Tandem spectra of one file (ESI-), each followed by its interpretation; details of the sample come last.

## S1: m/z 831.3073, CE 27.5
MZ 59.0138 | int 10 | ann C2H3O2-
MZ 71.0137 | int 16 | ann C3H3O2-
MZ 73.0295 | int 2
MZ 85.0294 | int 14 | ann C4H5O2-
MZ 89.0244 | int 6 | ann C3H5O3-
MZ 95.0137 | int 5 | ann C5H3O2-
MZ 96.9598 | int 3
MZ 101.0244 | int 4
MZ 113.0244 | int 36 | ann C5H5O3-
MZ 119.0350 | int 2
MZ 123.0451 | int 3
MZ 132.0213 | int 4
MZ 133.0294 | int 53 | ann C8H5O2-
MZ 134.0325 | int 6
MZ 135.0451 | int 36 | ann C8H7O2-
MZ 136.0484 | int 2
MZ 145.0295 | int 2
MZ 153.0560 | int 3
MZ 161.0242 | int 100 | ann C9H5O3-
MZ 161.0457 | int 3
MZ 162.0275 | int 13
MZ 163.0289 | int 3
MZ 179.0346 | int 3
MZ 181.1233 | int 4 | ann C11H17O2-
MZ 225.1131 | int 7 | ann C12H17O4-
MZ 297.0979 | int 2
MZ 315.1070 | int 4
MZ 329.2331 | int 4
MZ 461.1654 | int 14
MZ 462.1692 | int 2
MZ 669.2755 | int 91
MZ 670.2794 | int 17
MZ 793.2723 | int 12
MZ 794.2719 | int 2
MZ 795.2794 | int 2
MZ 831.3048 | int 19 | ann precursor
-> Tentative composition C41H51O18-.

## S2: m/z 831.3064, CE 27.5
MZ 59.0137 | int 10 | ann C2H3O2-
MZ 71.0137 | int 9 | ann C3H3O2-
MZ 73.0293 | int 1
MZ 85.0294 | int 9 | ann C4H5O2-
MZ 87.0086 | int 1
MZ 89.0244 | int 5 | ann C3H5O3-
MZ 95.0137 | int 2
MZ 101.0242 | int 3
MZ 113.0244 | int 16 | ann C5H5O3-
MZ 114.0276 | int 1
MZ 117.0347 | int 1
MZ 119.0351 | int 2
MZ 123.0449 | int 2
MZ 127.0398 | int 1
MZ 132.0211 | int 3
MZ 133.0294 | int 51 | ann C8H5O2-
MZ 134.0323 | int 3
MZ 135.0451 | int 23 | ann C8H7O2-
MZ 136.0484 | int 2
MZ 137.0607 | int 2
MZ 145.0294 | int 1
MZ 153.0555 | int 2
MZ 161.0242 | int 100 | ann C9H5O3-
MZ 162.0276 | int 10
MZ 179.0350 | int 3
MZ 180.0665 | int 2
MZ 181.1235 | int 4 | ann C11H17O2-
MZ 225.1125 | int 4
MZ 315.1071 | int 3
MZ 345.0985 | int 1
MZ 372.1810 | int 1
MZ 461.1645 | int 2
MZ 669.2752 | int 44
MZ 670.2781 | int 7
MZ 787.3064 | int 3
MZ 831.3064 | int 29 | ann precursor
-> Tentative composition C41H51O18-.

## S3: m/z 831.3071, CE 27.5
MZ 59.0137 | int 8 | ann C2H3O2-
MZ 71.0137 | int 11 | ann C3H3O2-
MZ 85.0294 | int 10 | ann C4H5O2-
MZ 87.0087 | int 1
MZ 89.0244 | int 5 | ann C3H5O3-
MZ 95.0138 | int 4 | ann C5H3O2-
MZ 101.0244 | int 2
MZ 105.0347 | int 1
MZ 113.0244 | int 27 | ann C5H5O3-
MZ 119.0350 | int 1
MZ 123.0451 | int 2
MZ 132.0217 | int 3
MZ 133.0294 | int 49 | ann C8H5O2-
MZ 134.0331 | int 1
MZ 135.0451 | int 30 | ann C8H7O2-
MZ 136.0483 | int 1
MZ 153.0556 | int 2
MZ 161.0242 | int 100 | ann C9H5O3-
MZ 162.0277 | int 4
MZ 179.0344 | int 3
MZ 181.1236 | int 2
MZ 225.1126 | int 3
MZ 297.0970 | int 1
MZ 315.1076 | int 4
MZ 461.1658 | int 13
MZ 462.1682 | int 1
MZ 623.1981 | int 2
MZ 669.2755 | int 53
MZ 670.2788 | int 9
MZ 831.3067 | int 27 | ann precursor
-> Tentative composition C41H51O18-.

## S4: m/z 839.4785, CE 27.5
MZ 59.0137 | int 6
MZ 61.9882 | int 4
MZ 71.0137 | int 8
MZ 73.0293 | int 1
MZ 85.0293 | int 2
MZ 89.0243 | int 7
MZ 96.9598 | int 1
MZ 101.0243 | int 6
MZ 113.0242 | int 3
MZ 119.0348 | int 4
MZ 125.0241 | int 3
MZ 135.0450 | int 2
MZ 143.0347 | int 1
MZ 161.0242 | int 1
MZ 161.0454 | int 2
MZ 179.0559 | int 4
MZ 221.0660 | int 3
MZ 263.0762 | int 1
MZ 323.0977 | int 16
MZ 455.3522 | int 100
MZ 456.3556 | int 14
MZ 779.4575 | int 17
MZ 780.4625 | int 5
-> Tentative composition C44H71O15-.

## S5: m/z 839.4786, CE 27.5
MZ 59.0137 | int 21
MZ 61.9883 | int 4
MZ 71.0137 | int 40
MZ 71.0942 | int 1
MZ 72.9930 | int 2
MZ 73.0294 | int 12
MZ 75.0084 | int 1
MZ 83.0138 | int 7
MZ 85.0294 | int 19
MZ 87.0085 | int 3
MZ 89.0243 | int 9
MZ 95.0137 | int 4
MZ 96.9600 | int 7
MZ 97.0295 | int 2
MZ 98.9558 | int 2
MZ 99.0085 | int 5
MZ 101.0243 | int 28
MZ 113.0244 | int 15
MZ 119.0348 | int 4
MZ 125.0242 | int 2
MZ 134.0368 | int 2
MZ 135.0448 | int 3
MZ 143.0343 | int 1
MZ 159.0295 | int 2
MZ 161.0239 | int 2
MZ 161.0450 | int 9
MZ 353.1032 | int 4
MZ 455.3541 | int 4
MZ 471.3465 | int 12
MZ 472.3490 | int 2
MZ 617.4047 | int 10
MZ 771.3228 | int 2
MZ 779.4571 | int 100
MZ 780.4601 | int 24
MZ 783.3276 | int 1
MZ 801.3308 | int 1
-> The ion is C44H71O15-.

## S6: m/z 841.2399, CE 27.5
MZ 59.0138 | int 2
MZ 71.0138 | int 2
MZ 73.0295 | int 1
MZ 85.0294 | int 1
MZ 89.0245 | int 1
MZ 89.0396 | int 2
MZ 93.0344 | int 3
MZ 96.9599 | int 1
MZ 99.0088 | int 2
MZ 111.0449 | int 2
MZ 117.0346 | int 8 | ann C8H5O-
MZ 133.0297 | int 4 | ann C8H5O2-
MZ 134.0373 | int 89 | ann C8H6O2-•
MZ 135.0453 | int 28 | ann C8H7O2-
MZ 137.0239 | int 1
MZ 149.0606 | int 8 | ann C9H9O2-
MZ 155.0351 | int 3
MZ 161.0242 | int 20 | ann C9H5O3-
MZ 173.0454 | int 6 | ann C7H9O5-
MZ 179.0348 | int 29 | ann C9H7O4-
MZ 191.0557 | int 7 | ann C7H11O6-
MZ 193.0503 | int 100 | ann C10H9O4-
MZ 194.0536 | int 5
MZ 207.0657 | int 1
MZ 251.0559 | int 8 | ann C12H11O6-
MZ 311.0768 | int 8
MZ 353.0874 | int 15
MZ 354.0909 | int 1
MZ 367.1028 | int 54
MZ 368.1057 | int 5
MZ 383.0978 | int 18
MZ 384.1003 | int 1
MZ 389.1082 | int 2
MZ 413.1083 | int 27
MZ 414.1122 | int 2
MZ 473.1291 | int 9
-> Tentative composition C37H45O22-.
Possible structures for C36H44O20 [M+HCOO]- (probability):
  O=C(C=Cc1ccccc1)OCC1OC(Oc2ccc(C=CC(=O)OCC3OC(O)C(O)C(OC4OC(CO)C(O)C(O)C4O)C3O)cc2O)C(O)C(O)C1O (0.10)
  other (0.90)

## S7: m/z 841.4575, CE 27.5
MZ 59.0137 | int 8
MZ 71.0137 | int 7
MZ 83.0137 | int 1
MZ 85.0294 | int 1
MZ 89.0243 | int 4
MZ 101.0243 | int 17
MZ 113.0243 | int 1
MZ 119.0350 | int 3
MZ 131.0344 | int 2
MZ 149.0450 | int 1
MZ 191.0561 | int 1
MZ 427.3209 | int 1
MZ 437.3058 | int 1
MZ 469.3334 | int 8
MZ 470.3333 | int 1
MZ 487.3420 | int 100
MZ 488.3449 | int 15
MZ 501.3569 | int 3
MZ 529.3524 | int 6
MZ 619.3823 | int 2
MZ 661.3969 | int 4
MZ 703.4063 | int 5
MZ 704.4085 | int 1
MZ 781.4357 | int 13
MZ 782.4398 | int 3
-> The ion is C43H69O16-.

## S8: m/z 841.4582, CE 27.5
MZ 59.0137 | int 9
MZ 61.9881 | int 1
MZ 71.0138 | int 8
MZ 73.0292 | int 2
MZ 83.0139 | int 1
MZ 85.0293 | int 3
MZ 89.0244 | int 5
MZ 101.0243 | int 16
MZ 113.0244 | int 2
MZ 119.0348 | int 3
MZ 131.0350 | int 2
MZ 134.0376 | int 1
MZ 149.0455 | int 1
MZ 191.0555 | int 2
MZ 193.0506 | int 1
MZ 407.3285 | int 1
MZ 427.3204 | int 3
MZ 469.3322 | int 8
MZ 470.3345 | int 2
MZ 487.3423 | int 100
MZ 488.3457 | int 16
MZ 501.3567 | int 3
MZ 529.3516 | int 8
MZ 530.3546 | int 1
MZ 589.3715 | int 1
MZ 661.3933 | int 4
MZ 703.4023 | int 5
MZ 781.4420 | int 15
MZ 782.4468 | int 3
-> The ion is C43H69O16-.

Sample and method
Source given for the study: Osmanthus fragrans
MS platform: Q Exactive
Title: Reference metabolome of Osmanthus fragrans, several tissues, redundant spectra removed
